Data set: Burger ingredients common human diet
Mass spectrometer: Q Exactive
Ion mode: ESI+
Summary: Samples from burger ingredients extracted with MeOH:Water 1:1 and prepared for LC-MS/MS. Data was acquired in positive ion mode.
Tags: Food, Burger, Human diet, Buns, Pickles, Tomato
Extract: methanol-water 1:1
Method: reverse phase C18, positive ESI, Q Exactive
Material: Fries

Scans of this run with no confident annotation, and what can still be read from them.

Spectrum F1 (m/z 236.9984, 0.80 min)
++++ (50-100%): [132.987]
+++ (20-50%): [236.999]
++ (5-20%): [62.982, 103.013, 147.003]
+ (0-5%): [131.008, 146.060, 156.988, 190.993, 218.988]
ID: Likely inorganic or metal-containing ion. This scan alone may not settle the call.

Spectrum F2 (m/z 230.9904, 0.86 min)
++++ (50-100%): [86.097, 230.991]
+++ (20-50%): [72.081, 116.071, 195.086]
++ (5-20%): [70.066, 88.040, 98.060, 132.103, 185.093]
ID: Unknown.

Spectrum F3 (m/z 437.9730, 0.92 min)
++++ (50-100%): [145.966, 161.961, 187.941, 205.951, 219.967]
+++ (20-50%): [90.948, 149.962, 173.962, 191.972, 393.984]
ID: Likely inorganic or metal-containing ion.
